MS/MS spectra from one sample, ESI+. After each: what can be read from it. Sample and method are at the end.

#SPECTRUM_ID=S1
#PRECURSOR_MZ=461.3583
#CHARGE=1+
93.106; 4%,
100.112; 8%,
149.022; 100% (C8H5O3+),
182.008; 4%,
195.098; 5%,
288.127; 4%,
302.673; 5%,
363.129; 5%,
389.251; 13%,
398.825; 5%,
461.361; 10% (C29H49O4+ (precursor))
//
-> Ion C29H49O4+, likely [M+H]+ of C29H48O4; structure open. Class: Benzene and substituted derivatives. It comes off at 80.1 min.
Chance of each structure for C29H48O4 [M+H]+: 1-O-decyl 2-O-undecyl benzene-1,2-dicarboxylate, CCCCCCCCCCCOC(=O)c1ccccc1C(=O)OCCCCCCCCCC (20%); 2-henicosoxycarbonylbenzoic acid, CCCCCCCCCCCCCCCCCCCCCOC(=O)c1ccccc1C(=O)O (7%); none of these (73%)

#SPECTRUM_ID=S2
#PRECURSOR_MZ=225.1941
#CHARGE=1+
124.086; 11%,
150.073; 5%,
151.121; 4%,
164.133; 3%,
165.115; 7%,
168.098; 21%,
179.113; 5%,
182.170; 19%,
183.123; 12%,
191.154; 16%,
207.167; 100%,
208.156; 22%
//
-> Ion formula C13H25N2O+; adduct and structure open. A better scan would help confirm this. Much of the strong signal is not assigned to this ion. It comes off at 80.2 min.

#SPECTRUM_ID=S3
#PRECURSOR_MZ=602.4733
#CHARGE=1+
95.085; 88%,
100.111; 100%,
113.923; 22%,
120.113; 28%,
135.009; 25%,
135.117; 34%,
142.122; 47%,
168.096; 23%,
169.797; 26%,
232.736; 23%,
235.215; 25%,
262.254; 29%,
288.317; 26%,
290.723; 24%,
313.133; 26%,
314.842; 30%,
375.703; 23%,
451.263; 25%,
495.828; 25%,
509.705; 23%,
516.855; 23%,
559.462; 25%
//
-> Best ion formula, uncertain: C37H64NO5+. It comes off at 80.2 min.

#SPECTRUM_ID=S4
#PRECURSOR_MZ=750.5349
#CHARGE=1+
266.302; 4%,
361.242; 13%,
364.238; 100%,
365.302; 11% (C23H41O3+),
366.237; 6% (C17H37NO5P+),
386.329; 4%,
387.263; 51% (C21H40O4P+),
390.242; 44% (C26H32NO2+),
609.531; 15% (C38H74O3P+),
626.679; 6%,
732.561; 27%
//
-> Ion formula C43H77NO7P+; adduct and structure open. Class: Glycerophospholipids. A better scan would help confirm this. It comes off at 80.3 min.

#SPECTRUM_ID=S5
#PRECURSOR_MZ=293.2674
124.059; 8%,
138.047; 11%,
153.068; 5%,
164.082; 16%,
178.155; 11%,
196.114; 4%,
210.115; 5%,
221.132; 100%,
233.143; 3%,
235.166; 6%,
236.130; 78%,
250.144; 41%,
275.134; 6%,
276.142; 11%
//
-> Ion formula C17H33N4+; adduct and structure open. A better scan would help confirm this. Much of the strong signal is not assigned to this ion. It comes off at 80.5 min.

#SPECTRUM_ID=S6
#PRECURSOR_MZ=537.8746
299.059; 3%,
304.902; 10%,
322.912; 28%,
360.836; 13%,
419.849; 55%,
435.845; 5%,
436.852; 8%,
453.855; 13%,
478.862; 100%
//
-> Reads as inorganic or metal-containing ion. It comes off at 80.6 min.

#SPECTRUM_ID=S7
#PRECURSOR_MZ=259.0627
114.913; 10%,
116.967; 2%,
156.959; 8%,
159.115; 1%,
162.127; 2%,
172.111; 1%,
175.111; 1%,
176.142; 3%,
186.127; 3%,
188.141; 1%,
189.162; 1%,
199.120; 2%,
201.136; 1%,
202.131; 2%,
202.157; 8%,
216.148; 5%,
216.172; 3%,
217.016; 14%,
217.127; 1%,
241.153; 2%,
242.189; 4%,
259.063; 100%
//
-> Losses from the precursor: C3H6 to 217.016. No formula scored well. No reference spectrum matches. It comes off at 80.6 min.

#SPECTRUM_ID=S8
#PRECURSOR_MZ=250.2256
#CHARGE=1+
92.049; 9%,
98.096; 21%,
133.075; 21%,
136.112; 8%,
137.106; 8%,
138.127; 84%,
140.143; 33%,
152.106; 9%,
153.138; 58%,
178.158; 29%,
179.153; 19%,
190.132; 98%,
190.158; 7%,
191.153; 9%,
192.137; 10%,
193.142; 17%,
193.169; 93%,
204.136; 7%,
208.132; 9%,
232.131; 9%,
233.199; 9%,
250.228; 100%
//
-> By mass alone: 153.138 C9H17N2+, 140.143 C9H18N+, 138.127 C9H16N+, 137.106 C8H13N2+, 136.112 C9H14N+, 98.096 C6H12N+, 92.049 C6H6N+. No formula scored well. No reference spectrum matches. It comes off at 80.7 min.

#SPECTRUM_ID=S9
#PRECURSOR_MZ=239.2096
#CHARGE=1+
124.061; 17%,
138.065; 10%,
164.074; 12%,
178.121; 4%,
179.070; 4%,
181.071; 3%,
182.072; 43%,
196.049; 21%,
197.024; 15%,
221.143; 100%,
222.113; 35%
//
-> Ion formula C14H27N2O+; adduct and structure open. A better scan would help confirm this. Much of the strong signal is not assigned to this ion. It comes off at 80.7 min.

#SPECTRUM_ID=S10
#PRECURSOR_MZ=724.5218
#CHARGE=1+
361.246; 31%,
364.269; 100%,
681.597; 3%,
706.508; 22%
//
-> Best ion formula, uncertain: C41H75NO7P+. It comes off at 80.8 min.

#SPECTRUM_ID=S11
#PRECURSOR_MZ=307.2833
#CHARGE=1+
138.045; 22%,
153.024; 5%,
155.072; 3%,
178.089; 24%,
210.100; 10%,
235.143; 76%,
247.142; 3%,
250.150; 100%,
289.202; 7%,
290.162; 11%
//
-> Ion formula C18H35N4+; adduct and structure open. A better scan would help confirm this. Much of the strong signal is not assigned to this ion. It comes off at 80.8 min.

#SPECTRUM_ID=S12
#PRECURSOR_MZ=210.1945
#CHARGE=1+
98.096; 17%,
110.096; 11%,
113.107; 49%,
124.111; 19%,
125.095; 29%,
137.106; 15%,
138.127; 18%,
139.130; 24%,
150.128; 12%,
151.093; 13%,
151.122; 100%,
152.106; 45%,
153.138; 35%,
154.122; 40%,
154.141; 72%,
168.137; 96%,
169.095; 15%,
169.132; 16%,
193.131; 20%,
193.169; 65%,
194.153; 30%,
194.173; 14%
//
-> Ion formula C12H24N3+; adduct and structure open. A better scan would help confirm this. Much of the strong signal is not assigned to this ion. It comes off at 80.9 min.

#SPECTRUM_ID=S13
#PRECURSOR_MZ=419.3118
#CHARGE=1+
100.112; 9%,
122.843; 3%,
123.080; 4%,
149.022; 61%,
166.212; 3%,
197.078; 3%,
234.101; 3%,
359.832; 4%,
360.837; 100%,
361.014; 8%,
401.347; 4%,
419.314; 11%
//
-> Ion C26H43O4+, likely [M+H]+ of C26H42O4; structure open. It comes off at 81.0 min.

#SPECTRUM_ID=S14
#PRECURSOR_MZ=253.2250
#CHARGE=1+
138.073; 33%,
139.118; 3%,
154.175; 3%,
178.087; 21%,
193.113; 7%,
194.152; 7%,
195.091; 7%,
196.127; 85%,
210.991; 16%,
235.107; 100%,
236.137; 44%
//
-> Ion formula C15H29N2O+; adduct and structure open. A better scan would help confirm this. Much of the strong signal is not assigned to this ion. It comes off at 81.1 min.

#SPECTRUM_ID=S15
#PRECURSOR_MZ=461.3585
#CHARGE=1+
100.111; 6%,
109.061; 5%,
123.079; 8% (C8H11O+),
149.022; 100% (C8H5O3+),
244.305; 4%,
255.120; 5%,
255.262; 4%,
262.796; 4%,
274.029; 4%,
297.089; 4%,
357.999; 5%,
385.065; 4%,
389.104; 4%,
389.249; 20%
//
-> Ion C29H49O4+, likely [M+H]+ of C29H48O4; structure open. Class: Benzene and substituted derivatives. It comes off at 81.2 min.
Chance of each structure for C29H48O4 [M+H]+: 1-O-decyl 2-O-undecyl benzene-1,2-dicarboxylate, CCCCCCCCCCCOC(=O)c1ccccc1C(=O)OCCCCCCCCCC (20%); 2-henicosoxycarbonylbenzoic acid, CCCCCCCCCCCCCCCCCCCCCOC(=O)c1ccccc1C(=O)O (7%); none of these (73%)

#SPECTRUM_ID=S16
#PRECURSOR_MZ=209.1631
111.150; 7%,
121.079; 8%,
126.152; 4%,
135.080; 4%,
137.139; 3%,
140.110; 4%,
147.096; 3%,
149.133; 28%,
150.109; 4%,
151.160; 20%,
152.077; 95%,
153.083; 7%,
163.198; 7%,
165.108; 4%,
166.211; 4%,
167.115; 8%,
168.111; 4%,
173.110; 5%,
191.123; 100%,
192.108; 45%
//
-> Ion formula C12H21N2O+; adduct and structure open. A better scan would help confirm this. Much of the strong signal is not assigned to this ion. It comes off at 81.3 min.

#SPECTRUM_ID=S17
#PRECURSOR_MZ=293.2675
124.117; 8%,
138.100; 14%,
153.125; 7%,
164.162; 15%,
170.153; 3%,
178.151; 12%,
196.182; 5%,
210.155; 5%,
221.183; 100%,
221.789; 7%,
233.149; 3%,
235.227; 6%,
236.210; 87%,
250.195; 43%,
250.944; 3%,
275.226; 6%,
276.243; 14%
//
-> Ion formula C17H33N4+; adduct and structure open. A better scan would help confirm this. Much of the strong signal is not assigned to this ion. It comes off at 81.5 min.

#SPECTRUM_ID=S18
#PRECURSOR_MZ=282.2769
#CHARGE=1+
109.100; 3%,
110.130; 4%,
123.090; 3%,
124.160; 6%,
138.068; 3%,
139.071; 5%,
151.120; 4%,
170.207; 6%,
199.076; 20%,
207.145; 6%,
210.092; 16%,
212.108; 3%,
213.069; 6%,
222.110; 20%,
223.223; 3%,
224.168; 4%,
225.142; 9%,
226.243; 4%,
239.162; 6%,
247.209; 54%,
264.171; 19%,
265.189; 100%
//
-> Best ion formula, uncertain: C18H36NO+. Much of the strong signal is not assigned to this ion. It comes off at 81.7 min.

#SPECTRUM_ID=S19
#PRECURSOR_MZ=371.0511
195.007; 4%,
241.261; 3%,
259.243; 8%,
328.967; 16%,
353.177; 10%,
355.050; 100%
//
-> Reads as metal adduct ion. A better scan would help confirm this. It comes off at 81.7 min.

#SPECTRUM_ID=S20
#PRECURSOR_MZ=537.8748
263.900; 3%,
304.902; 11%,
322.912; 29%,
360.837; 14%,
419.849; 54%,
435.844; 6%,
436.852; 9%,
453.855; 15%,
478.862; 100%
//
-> Reads as inorganic or metal-containing ion. It comes off at 81.7 min.

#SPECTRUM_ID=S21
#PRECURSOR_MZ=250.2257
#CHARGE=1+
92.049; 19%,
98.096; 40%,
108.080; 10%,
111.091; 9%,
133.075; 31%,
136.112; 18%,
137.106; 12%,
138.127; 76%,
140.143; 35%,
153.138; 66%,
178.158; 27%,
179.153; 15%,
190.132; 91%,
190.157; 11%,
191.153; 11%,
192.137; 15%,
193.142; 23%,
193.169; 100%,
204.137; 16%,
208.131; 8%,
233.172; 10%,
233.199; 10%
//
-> Losses from the precursor: C3H9N to 191.153. By mass alone: 153.138 C9H17N2+, 140.143 C9H18N+, 138.127 C9H16N+, 137.106 C8H13N2+, 136.112 C9H14N+, 111.091 C6H11N2+, 108.080 C7H10N+, 98.096 C6H12N+, 92.049 C6H6N+. No formula scored well. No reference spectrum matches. It comes off at 81.7 min.

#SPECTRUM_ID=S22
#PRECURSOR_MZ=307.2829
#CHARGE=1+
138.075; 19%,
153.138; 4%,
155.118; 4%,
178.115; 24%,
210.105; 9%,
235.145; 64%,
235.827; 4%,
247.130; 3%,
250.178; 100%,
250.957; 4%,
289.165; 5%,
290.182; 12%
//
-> Ion formula C18H35N4+; adduct and structure open. A better scan would help confirm this. Much of the strong signal is not assigned to this ion. It comes off at 81.9 min.

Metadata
Organism or sample type: Mus musculus
Preparation in this study: Modified Folch chloroform-methanol-water extraction; lipid layer in methanol; nanoUPLC HSS T3 column, 90 min gradient; Velos Orbitrap, HCD and CID, positive mode.
Run details: strain: C57BL/6J; material: lung; method: LC-MS/MS lipidomics, HSS T3 column, Velos Orbitrap, positive mode
Title: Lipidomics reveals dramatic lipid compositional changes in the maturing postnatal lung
